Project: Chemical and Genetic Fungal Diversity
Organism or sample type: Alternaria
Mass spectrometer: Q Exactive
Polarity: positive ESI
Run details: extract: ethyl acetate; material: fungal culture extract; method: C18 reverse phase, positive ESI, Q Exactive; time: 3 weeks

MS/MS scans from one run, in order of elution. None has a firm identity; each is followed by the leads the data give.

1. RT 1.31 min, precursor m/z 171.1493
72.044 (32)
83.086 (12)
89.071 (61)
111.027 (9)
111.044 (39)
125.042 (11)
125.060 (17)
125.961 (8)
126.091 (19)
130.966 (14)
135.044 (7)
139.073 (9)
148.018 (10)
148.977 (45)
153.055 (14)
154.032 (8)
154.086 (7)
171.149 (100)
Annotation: C9H19N2O+; most likely C9H18N2O as [M+H]+. No structure assigned.

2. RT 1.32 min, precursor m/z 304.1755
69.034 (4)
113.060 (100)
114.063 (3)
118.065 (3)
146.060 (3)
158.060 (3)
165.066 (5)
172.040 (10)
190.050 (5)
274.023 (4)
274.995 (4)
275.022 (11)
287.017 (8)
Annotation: Likely C=C(C)C(=O)OCCOCCOCCOC(=O)C(=C)C (C14H22O6, [M+NH4]+). Confidence 0.71.
Possible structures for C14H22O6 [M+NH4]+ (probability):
- C=C(C)C(=O)OCCOCCOCCOC(=O)C(=C)C 71%
- none of these 29%
Annotated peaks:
- 113.060: C6H9O2+ loss of C8H17NO4

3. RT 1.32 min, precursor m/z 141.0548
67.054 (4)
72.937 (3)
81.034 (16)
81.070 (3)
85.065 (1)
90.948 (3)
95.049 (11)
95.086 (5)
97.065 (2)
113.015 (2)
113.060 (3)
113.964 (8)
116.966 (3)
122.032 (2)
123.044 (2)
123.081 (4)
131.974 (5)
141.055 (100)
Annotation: C7H9O3+; most likely C7H8O3 as [M+H]+. No structure assigned. Confidence 0.75.
Annotated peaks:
- 67.054: C5H7+ loss of C2H2O3
- 81.034: C5H5O+ loss of C2H4O2
- 85.065: C5H9O+ loss of C2O2
- 95.049: C6H7O+ loss of CH2O2
- 97.065: C6H9O+ loss of CO2
- 113.060: C6H9O2+ loss of CO
- 123.044: C7H7O2+ loss of H2O
- 141.055: C7H9O3+ precursor

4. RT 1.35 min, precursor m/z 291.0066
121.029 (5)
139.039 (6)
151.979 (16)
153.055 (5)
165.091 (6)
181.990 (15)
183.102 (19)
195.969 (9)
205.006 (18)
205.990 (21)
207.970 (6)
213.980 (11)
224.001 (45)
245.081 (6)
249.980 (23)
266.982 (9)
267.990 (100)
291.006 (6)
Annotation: Probably not a sample metabolite as such: iron adduct ion, FeC11H11N2O4+. Confidence 0.90.

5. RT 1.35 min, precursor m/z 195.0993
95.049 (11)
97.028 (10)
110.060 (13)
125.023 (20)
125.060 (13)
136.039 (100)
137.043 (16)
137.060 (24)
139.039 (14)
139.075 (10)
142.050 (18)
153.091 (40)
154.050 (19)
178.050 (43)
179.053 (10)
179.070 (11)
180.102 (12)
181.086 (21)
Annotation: Ion formula probably C9H16NaO3+. This scan alone may not settle the call. Some main peaks are unassigned, so the spectrum may be mixed.

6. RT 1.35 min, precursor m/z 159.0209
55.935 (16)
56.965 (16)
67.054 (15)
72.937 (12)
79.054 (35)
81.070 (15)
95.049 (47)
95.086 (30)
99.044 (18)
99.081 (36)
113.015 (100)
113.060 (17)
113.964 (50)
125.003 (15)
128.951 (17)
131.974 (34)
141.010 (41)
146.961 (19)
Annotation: C7H8ClO2+; most likely C7H7ClO2 as [M+H]+. No structure assigned.

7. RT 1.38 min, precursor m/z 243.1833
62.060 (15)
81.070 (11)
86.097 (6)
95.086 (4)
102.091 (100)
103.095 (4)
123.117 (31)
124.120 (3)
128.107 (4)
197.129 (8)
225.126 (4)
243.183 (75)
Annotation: Low-mass fragments fit 123.117 C9H15+, 102.091 C5H12NO+, 86.097 C5H12N+, 81.070 C6H9+, 62.060 C2H8NO+. No confident formula. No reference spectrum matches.

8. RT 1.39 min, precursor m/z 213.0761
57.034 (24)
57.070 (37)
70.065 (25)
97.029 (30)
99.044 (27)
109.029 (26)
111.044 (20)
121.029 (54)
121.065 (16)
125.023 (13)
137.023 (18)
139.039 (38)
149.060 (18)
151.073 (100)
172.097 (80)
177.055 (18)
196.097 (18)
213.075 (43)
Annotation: Precursor loses 2 H2O to 177.055, CH2O2 + H2O to 149.060. Low-mass fragments fit 139.039 C7H7O3+, 125.023 C6H5O3+, 121.065 C8H9O+, 111.044 C6H7O2+, 109.029 C6H5O2+, 99.044 C5H7O2+, 97.029 C5H5O2+, 70.065 C4H8N+, 57.070 C4H9+, 57.034 C3H5O+. Possible markers: 70.065 (proline immonium). No confident formula. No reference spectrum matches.

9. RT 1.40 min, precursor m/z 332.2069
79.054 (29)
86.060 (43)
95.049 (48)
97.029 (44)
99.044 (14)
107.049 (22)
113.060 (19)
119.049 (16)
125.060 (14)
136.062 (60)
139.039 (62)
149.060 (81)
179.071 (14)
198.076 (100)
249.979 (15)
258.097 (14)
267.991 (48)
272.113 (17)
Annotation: Composition C16H30NO6+; not identified further. This scan alone may not settle the call. Confidence 0.95.
Annotated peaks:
- 79.054: C6H7+
- 95.049: C6H7O+
- 97.029: C5H5O2+
- 99.044: C5H7O2+
- 107.049: C7H7O+
- 113.060: C6H9O2+
- 119.049: C8H7O+
- 125.060: C7H9O2+
- 139.039: C7H7O3+ loss of C9H23NO3
- 149.060: C9H9O2+ loss of C7H21NO4
- 179.071: C10H11O3+ loss of C6H19NO3

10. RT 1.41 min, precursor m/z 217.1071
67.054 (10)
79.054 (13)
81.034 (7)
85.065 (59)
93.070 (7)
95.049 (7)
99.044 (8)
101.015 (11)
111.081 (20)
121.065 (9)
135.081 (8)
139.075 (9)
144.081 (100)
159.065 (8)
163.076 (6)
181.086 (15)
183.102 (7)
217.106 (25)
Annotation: C10H17O5+; most likely C10H16O5 as [M+H]+. No structure assigned. Confidence 0.82.
Annotated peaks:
- 67.054: C5H7+ loss of C5H10O5
- 79.054: C6H7+ loss of C4H10O5
- 81.034: C5H5O+ loss of C5H12O4
- 85.065: C5H9O+ loss of C5H8O4
- 93.070: C7H9+ loss of C3H8O5
- 95.049: C6H7O+ loss of C4H10O4
- 99.044: C5H7O2+ loss of C5H10O3
- 111.081: C7H11O+ loss of C3H6O4
- 121.065: C8H9O+ loss of C2H8O4
- 135.081: C9H11O+ loss of CH6O4
- 139.075: C8H11O2+ loss of C2H6O3
- 159.065: C7H11O4+ loss of C3H6O
- 163.076: C10H11O2+ loss of 3 H2O
- 181.086: C10H13O3+ loss of 2 H2O
- 217.106: C10H17O5+ precursor

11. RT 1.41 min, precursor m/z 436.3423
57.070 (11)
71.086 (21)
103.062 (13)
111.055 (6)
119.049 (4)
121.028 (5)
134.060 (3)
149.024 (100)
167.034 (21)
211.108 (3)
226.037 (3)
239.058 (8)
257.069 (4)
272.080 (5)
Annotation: C26H46NO4+; most likely C26H42O4 as [M+NH4]+. No structure assigned. Confidence 0.79.
Possible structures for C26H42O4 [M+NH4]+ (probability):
- Dinonyl phthalate, CCCCCCCCCOC(=O)c1ccccc1C(=O)OCCCCCCCCC 13%
- Di(2,6-dimethyl-4-heptyl) phthalate, CC(C)CC(CC(C)C)OC(=O)c1ccccc1C(=O)OC(CC(C)C)CC(C)C 4%
- none of these 83%
Annotated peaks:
- 57.070: C4H9+
- 71.086: C5H11+
- 121.028: C7H5O2+
- 149.024: C8H5O3+
- 167.034: C8H7O4+

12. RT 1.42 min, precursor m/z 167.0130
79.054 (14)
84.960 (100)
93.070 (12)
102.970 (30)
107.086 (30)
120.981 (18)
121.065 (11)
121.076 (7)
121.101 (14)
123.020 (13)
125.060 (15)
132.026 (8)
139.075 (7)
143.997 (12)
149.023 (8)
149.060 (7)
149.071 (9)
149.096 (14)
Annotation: Probably not a sample metabolite as such: calcium adduct ion, CaC5H7N2O2+. This scan alone may not settle the call. Confidence 0.87.

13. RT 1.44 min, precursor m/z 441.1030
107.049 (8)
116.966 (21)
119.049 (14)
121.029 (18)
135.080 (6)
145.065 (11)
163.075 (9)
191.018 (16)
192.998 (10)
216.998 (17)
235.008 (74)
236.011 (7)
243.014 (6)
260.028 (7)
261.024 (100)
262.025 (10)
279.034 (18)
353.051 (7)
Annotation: Likely metal adduct ion. Confidence 0.51.

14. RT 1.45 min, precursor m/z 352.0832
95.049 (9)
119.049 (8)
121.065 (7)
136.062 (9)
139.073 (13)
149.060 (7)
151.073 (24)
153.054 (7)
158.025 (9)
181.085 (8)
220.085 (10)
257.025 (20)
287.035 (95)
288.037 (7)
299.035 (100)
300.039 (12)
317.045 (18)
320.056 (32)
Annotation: Tentatively CC(=O)Nc1ccc(C(O)C(CO)NC(=O)C(Cl)Cl)cc1 (C13H16Cl2N2O4, [M+NH4]+). This scan alone may not settle the call. Confidence 0.54.
Possible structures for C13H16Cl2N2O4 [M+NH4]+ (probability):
- CC(=O)Nc1ccc(C(O)C(CO)NC(=O)C(Cl)Cl)cc1 54%
- none of these 46%
Annotated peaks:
- 95.049: C6H7O+
- 119.049: C8H7O+
- 121.065: C8H9O+
- 149.060: C9H9O2+
- 153.054: C8H9O3+ loss of C5H11Cl2N3O
- 220.085: C8H15ClN3O2+ loss of C5H5ClO2
- 257.025: C11H11Cl2N2O+ loss of C2H9NO3
- 287.035: C12H13Cl2N2O2+ loss of CH7NO2
- 299.035: C13H13Cl2N2O2+ loss of 2 H2O + NH3
- 317.045: C13H15Cl2N2O3+ loss of H2O + NH3
- 320.056: C12H16Cl2N3O3+ loss of CH4O

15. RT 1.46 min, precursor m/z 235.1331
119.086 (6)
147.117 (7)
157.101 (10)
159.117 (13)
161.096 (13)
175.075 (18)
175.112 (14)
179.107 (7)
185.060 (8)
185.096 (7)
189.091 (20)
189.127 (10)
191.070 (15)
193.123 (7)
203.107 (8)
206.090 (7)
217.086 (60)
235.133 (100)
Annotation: Composition C14H19O3+; not identified further. Confidence 0.99.
Possible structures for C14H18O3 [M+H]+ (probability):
- Phomenin B, CC=C(C)C=C(C)c1cc(OC)c(C)c(=O)o1 10%
- CC=C(C)C=C(C)c1oc(=O)cc(OC)c1C 7%
- none of these 83%
Annotated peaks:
- 119.086: C9H11+ loss of C5H8O3
- 147.117: C11H15+ loss of C3H4O3
- 157.101: C12H13+ loss of C2H6O3
- 159.117: C12H15+ loss of C2H4O3
- 161.096: C11H13O+ loss of C3H6O2
- 175.075: C11H11O2+ loss of C3H8O
- 175.112: C12H15O+ loss of C2H4O2
- 179.107: C11H15O2+ loss of C3H4O
- 185.096: C13H13O+ loss of CH6O2
- 189.091: C12H13O2+ loss of C2H6O
- 189.127: C13H17O+ loss of CH2O2
- 191.070: C11H11O3+ loss of C3H8
- 193.123: C12H17O2+ loss of C2H2O
- 203.107: C13H15O2+ loss of CH4O
- 235.133: C14H19O3+ precursor

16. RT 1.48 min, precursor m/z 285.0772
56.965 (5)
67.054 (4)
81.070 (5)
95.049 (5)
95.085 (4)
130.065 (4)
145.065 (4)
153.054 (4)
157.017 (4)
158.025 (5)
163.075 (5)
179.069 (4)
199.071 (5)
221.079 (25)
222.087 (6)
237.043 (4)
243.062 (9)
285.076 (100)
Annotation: Low-mass fragments fit 130.065 C9H8N+, 95.085 C7H11+, 95.049 C6H7O+, 81.070 C6H9+, 67.054 C5H7+. Possible markers: 130.065 (indole methylene). No confident formula. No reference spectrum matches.

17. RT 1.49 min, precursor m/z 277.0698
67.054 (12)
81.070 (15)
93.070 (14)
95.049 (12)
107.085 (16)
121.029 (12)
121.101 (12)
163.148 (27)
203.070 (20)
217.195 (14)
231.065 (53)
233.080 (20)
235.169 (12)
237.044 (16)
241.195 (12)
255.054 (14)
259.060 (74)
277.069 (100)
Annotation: Precursor loses H2O to 259.060, CO2 to 233.080, CH2O2 to 231.065, C2H2O3 to 203.070. Low-mass fragments fit 121.101 C9H13+, 107.085 C8H11+, 95.049 C6H7O+, 93.070 C7H9+, 81.070 C6H9+, 67.054 C5H7+. No confident formula. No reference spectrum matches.

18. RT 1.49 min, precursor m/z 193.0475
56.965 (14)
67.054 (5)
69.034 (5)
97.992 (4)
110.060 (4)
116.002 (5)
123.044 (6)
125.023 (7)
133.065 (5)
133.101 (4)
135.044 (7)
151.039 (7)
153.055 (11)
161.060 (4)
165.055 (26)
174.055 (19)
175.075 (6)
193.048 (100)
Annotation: Ion formula probably C8H10NaO4+. This ion alone may not settle the call.

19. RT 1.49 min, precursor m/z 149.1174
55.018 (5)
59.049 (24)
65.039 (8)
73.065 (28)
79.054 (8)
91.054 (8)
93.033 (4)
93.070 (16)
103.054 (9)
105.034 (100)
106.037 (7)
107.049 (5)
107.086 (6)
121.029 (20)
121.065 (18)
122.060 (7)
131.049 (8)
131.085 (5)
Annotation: C7H17O3+; most likely C7H16O3 as [M+H]+. No structure assigned.

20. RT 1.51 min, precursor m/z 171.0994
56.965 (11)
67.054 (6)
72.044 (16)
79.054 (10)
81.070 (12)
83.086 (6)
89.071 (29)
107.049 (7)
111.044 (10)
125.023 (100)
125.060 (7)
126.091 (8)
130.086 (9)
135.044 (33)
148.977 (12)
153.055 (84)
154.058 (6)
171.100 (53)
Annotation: Low-mass fragments fit 130.086 C6H12NO2+, 126.091 C7H12NO+, 125.060 C7H9O2+, 111.044 C6H7O2+. No confident formula. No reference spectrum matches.

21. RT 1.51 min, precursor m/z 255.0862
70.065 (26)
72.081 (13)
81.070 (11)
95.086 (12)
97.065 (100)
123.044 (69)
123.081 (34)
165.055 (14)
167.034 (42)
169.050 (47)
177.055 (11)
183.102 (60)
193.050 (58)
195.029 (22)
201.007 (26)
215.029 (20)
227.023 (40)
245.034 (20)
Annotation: Precursor loses C5H8O4 to 123.044. Low-mass fragments fit 169.050 C8H9O4+, 123.081 C8H11O+, 123.044 C7H7O2+, 97.065 C6H9O+, 95.086 C7H11+, 81.070 C6H9+, 72.081 C4H10N+, 70.065 C4H8N+. Possible markers: 70.065 (proline immonium). No confident formula. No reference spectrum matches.

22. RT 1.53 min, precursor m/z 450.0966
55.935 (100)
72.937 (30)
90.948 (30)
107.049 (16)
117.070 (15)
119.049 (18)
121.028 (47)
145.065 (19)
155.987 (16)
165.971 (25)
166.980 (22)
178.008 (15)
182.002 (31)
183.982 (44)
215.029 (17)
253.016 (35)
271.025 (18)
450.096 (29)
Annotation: Low-mass fragments fit 117.070 C9H9+, 107.049 C7H7O+. No confident formula. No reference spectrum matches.

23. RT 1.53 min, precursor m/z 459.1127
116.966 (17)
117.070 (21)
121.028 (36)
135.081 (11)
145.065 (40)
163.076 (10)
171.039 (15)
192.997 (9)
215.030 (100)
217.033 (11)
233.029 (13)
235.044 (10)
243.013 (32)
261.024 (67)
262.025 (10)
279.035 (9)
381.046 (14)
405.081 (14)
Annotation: Probably not a sample metabolite as such: calcium adduct ion, CaC14H26N3O10Na+. Confidence 0.61.

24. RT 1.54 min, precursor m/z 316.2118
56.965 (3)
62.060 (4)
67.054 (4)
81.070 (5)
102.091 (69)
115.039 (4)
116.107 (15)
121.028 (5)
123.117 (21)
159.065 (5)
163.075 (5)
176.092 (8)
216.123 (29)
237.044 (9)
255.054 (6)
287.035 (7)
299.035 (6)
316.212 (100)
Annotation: C16H30NO5+; most likely C16H29NO5 as [M+H]+. No structure assigned. Confidence 0.80.
Possible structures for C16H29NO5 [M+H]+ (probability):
- COC(=O)CCC(=O)OCCN1C(C)(C)CC(O)CC1(C)C 38%
- C=C(CC(=O)OC)OOCCN1C(C)(C)CC(O)CC1(C)C 14%
- none of these 48%
Annotated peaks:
- 62.060: C2H8NO+
- 67.054: C5H7+
- 81.070: C6H9+
- 102.091: C5H12NO+
- 115.039: C5H7O3+
- 116.107: C6H14NO+
- 121.028: C7H5O2+ loss of C9H25NO3
- 123.117: C9H15+ loss of C7H15NO5
- 159.065: C7H11O4+ loss of C9H19NO
- 163.075: C10H11O2+ loss of C6H19NO3
- 176.092: C7H14NO4+ loss of C9H16O
- 216.123: C10H18NO4+ loss of C6H12O
- 316.212: C16H30NO5+ precursor

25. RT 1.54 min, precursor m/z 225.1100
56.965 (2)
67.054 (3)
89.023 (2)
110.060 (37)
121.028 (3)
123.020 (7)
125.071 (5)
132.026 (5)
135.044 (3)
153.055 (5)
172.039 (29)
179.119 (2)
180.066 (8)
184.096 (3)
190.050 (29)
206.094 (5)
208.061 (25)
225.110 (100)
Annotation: Ion formula probably C10H18NaO4+. This ion alone may not settle the call. Some main peaks are unassigned, so the spectrum may be mixed.
